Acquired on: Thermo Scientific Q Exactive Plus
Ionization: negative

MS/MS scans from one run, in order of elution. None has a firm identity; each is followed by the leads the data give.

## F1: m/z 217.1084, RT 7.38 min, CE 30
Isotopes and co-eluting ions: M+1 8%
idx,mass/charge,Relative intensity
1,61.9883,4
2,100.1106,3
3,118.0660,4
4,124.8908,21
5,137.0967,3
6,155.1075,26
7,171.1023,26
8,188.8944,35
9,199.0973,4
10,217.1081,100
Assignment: Ion formula C10H17O5-; adduct and structure open.

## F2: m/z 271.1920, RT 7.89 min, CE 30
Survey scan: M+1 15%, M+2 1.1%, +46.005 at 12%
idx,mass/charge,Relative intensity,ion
1,59.0137,1,C2H3O2-
2,99.9249,1,
3,115.0764,2,C6H11O2-
4,127.1127,2,C8H15O-
5,137.0967,1,C9H13O-
6,139.0761,3,C8H11O2-
7,141.1284,3,C9H17O-
8,153.0920,2,C9H13O2-
9,155.1077,12,C9H15O2-
10,191.1443,1,C13H19O- loss of C2H8O3
11,199.9387,1,
12,209.1546,2,C13H21O2- loss of C2H6O2
13,253.1467,1,
14,271.1911,100,C15H27O4- precursor
Assignment: C15H27O4-; most likely C15H28O4 as [M-H]-. No structure assigned. Confidence 0.83.

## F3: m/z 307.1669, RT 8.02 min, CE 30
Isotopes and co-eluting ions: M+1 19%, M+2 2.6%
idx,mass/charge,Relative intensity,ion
1,59.0139,17,C2H3O2-
2,71.0136,3,C3H3O2-
3,72.0455,2,
4,110.0607,5,C6H8NO-
5,122.0610,25,C7H8NO-
6,138.0923,52,C8H12NO-
7,164.0712,3,C9H10NO2-
8,182.0822,72,C9H12NO3-
9,183.0854,3,
10,190.1237,5,C12H16NO-
11,245.1668,3,
12,246.1492,12,C15H20NO2- loss of CH3NO2
13,263.1764,29,C15H23N2O2- loss of CO2
14,307.1663,100,C16H23N2O4- precursor
Assignment: C16H23N2O4-; most likely C16H24N2O4 as [M-H]-. No structure assigned. Confidence 0.75.

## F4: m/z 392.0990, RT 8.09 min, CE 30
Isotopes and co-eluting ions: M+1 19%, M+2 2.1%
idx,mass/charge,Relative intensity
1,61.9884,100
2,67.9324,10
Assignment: Formula candidates: C18H18NO9- 0.86.

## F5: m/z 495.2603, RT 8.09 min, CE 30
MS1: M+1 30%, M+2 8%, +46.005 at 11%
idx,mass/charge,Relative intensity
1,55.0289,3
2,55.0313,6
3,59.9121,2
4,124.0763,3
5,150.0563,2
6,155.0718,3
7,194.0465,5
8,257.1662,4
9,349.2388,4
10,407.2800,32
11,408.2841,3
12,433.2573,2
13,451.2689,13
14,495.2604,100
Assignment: Neutral losses: CO2 to 451.2689.

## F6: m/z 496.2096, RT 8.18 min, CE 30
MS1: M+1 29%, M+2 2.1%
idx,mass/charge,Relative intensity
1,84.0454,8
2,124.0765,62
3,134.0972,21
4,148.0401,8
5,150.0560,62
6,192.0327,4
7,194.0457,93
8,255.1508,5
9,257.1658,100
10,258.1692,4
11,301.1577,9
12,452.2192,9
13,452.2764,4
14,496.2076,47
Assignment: Formula candidates: C26H30N3O7- 0.45.

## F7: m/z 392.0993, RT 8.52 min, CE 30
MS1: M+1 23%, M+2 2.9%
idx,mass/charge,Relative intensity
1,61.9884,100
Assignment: Formula candidates: C18H18NO9- 0.78.

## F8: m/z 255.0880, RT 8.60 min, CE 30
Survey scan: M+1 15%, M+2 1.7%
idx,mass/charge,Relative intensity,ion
1,93.0346,7,C6H5O-
2,149.0971,59,C10H13O-
3,194.8478,3,
4,211.0975,100,C11H15O4- loss of CO2
5,212.1012,7,
6,219.8467,5,
7,255.0874,62,C12H15O6- precursor
Assignment: Tentative composition C12H15O6-. Confidence 0.66.
Chance of each structure for C12H16O6 [M-H]-: Threo-Telfairic acid, CCC(=CC=CC(C(=O)O)C(C)C(=O)O)C(=O)O, p=4% | Paralactonic acid D, CC1C=C(CCC(=O)O)C(=O)OC1CCC(=O)O, p=4% | CCC(O)c1oc(CCC(=O)O)c(C(=O)O)c1C, p=4% | not listed, p=88%

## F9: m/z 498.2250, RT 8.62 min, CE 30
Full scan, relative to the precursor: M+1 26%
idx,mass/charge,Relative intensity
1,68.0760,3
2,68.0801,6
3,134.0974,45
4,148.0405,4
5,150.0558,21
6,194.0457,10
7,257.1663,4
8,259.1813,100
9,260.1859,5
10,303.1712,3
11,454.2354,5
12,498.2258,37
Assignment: Formula candidates: C26H32N3O7- 0.76. Top candidate: [M-H]- of C26H33N3O7. If C26H32N3O7-: fragments: 454.2354 C25H32N3O5-, 259.1813 C16H23N2O-, 194.0457 C9H8NO4-, 150.0558 C8H8NO2-, 148.0405 C8H6NO2-, 134.0974 C9H12N-.

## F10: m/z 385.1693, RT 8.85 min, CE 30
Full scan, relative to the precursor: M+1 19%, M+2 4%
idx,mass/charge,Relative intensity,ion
1,96.9600,27,HO4S-
2,97.4381,3,
3,385.1690,100,C19H29O6S- precursor
Assignment: Tentative composition C19H29O6S-. This ion alone may not settle the call. Confidence 0.85.

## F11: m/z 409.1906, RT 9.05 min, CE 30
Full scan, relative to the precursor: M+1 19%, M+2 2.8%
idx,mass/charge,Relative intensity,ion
1,61.9880,3,
2,96.9600,98,HO4S-
3,329.2328,9,C18H33O5- loss of SO3
4,409.1885,100,C18H33O8S- precursor
Assignment: Tentative composition C18H33O8S-. Confidence 0.52.

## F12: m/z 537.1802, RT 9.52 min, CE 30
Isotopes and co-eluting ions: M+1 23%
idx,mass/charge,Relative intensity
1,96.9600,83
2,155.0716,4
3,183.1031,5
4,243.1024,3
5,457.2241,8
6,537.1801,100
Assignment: Formula candidates: C26H33O10S- 0.20.

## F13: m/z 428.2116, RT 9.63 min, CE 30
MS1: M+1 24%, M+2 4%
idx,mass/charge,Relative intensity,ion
1,61.9885,1,
2,68.0775,1,
3,68.0818,4,
4,68.0858,1,
5,79.9573,3,
6,80.9651,1,HO3S-
7,106.9806,3,C2H3O3S-
8,124.0071,3,C2H6NO3S-
9,192.0332,1,C6H10NO4S-
10,270.1476,1,C14H22O5-•
11,332.2241,1,
12,350.2339,1,C20H32NO4- loss of CH2O2S
13,351.8168,1,
14,428.2108,100,C21H34NO6S- precursor
Assignment: Tentative composition C21H34NO6S-. Confidence 0.61.

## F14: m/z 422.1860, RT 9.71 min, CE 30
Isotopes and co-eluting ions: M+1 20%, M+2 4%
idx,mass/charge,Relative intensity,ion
1,56.0552,1,
2,68.0965,4,
3,79.9575,3,
4,80.9648,1,HO3S-
5,106.9807,6,C2H3O3S-
6,124.0072,12,C2H6NO3S-
7,203.9127,1,
8,219.8343,1,
9,289.7557,1,
10,322.0963,1,C12H20NO7S-
11,404.1753,1,C18H30NO7S- loss of H2O
12,408.3167,1,
13,414.9964,1,
14,422.1852,100,C18H32NO8S- precursor
Assignment: C18H32NO8S-; most likely C18H33NO8S as [M-H]-. No structure assigned. Confidence 0.75.

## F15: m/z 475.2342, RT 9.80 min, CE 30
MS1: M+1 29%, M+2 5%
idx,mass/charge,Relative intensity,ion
1,59.0136,2,C2H3O2-
2,155.0716,3,C8H11O3-
3,169.1247,2,
4,177.0559,2,C10H9O3-
5,216.1149,2,C14H16O2-•
6,273.1868,2,
7,306.1361,2,
8,317.1735,2,
9,373.2004,3,C22H29O5-
10,373.8714,2,
11,417.1905,6,C23H29O7- loss of C3H6O
12,431.2434,6,C25H35O6- loss of CO2
13,470.4582,2,
14,475.2332,100,C26H35O8- precursor
Assignment: Tentative composition C26H35O8-. Confidence 0.80.

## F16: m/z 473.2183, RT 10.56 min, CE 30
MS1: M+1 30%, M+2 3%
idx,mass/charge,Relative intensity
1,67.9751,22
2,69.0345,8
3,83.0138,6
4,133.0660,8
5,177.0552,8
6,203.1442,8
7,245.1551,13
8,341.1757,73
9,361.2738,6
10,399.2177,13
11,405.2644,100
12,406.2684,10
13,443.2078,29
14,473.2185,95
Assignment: Tentative composition C26H33O8-.

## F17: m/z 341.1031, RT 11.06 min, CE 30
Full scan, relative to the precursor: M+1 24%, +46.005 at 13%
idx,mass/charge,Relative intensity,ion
1,63.9566,4,
2,69.0346,4,C4H5O-
3,119.8372,3,
4,121.0295,4,C7H5O2-
5,123.0451,8,C7H7O2-
6,134.0474,4,
7,141.9341,3,
8,143.0711,27,C7H11O3-
9,176.0481,17,C10H8O3-•
10,197.1193,5,
11,215.0333,3,
12,279.1990,4,
13,341.1028,100,C19H17O6- precursor
Assignment: Tentative composition C19H17O6-. Confidence 0.81.

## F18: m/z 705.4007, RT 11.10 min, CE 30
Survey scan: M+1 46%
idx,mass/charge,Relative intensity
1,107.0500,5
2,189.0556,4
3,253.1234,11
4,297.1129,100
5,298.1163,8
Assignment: Formula candidates: C34H61N2O11S- 0.44.

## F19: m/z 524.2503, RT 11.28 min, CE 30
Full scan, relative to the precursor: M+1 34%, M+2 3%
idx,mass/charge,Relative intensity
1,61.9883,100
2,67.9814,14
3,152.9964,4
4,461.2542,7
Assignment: Formula candidates: C26H38NO10- 0.71.

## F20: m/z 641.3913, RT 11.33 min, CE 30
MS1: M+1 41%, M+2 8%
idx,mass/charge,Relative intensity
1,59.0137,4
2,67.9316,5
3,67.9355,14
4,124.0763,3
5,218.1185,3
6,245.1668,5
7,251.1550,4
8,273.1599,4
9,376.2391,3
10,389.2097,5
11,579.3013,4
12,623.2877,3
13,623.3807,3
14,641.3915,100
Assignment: Neutral losses: H2O to 623.3807.

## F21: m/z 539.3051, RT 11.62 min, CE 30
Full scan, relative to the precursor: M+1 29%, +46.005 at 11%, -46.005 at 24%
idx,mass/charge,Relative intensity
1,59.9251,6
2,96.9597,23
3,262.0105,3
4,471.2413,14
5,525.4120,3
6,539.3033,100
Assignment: Neutral losses: C5H8 to 471.2413. Formula candidates: C29H47O7S- 0.14.

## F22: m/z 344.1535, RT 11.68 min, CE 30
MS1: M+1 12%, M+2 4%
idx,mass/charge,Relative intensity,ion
1,79.9574,13,
2,80.9649,5,HO3S-
3,101.9240,1,
4,106.9809,8,C2H3O3S-
5,138.0229,13,C3H8NO3S-
6,179.1452,2,
7,270.1445,1,
8,344.1536,100,C16H26NO5S- precursor
Assignment: Tentative composition C16H26NO5S-. Confidence 0.54.

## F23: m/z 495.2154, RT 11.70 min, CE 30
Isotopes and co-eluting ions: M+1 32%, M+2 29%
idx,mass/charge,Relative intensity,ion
1,51.0284,6,
2,57.0347,5,C3H5O-
3,96.9603,8,
4,459.2384,100,C26H35O7- loss of HCl
5,460.2437,13,
Assignment: Tentative composition C26H36ClO7-. Confidence 0.51.

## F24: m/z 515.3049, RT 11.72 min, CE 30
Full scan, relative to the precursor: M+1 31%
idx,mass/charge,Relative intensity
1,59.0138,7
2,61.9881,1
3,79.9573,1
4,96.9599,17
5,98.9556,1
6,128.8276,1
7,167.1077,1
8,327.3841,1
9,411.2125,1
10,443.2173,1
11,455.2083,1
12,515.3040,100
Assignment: Formula candidates: C27H47O7S- 0.18.

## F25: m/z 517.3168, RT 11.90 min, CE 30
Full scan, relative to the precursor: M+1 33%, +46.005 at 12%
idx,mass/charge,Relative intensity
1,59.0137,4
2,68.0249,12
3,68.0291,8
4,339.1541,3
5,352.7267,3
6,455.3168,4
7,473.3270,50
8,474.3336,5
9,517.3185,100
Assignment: Neutral losses: CO2 to 473.3270.

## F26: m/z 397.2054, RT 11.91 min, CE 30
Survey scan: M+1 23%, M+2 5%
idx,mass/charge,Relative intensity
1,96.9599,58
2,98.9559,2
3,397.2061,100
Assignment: Formula candidates: C21H33O5S- 0.32.

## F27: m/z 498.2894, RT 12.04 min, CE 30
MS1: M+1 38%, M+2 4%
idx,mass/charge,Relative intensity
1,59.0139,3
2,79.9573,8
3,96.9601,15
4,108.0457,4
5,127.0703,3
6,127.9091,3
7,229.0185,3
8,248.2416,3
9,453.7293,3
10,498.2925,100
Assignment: Formula candidates: C26H44NO6S- 0.34.

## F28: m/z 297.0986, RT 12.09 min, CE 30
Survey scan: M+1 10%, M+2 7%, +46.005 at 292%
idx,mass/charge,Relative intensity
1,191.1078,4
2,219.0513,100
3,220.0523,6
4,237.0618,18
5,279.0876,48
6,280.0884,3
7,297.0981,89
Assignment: Neutral losses: H2O to 279.0876, C6H6 to 219.0513. Formula candidates: C14H17O7- 0.93. Top candidate: [M-H]- of C14H18O7. If C14H17O7-: main product ions: 279.0876 C14H15O6-, 219.0513 C8H11O7-, 191.1078 C12H15O2-.

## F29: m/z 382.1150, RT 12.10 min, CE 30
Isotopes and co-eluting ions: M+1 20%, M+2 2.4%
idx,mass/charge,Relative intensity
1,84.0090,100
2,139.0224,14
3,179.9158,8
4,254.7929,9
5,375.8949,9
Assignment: Formula candidates: C18H24NO4S2- 0.71. Top candidate: [M-H]- of C18H25NO4S2. If C18H24NO4S2-: assigned ions: 139.0224 C7H7OS-, 84.0090 C3H2NO2-.
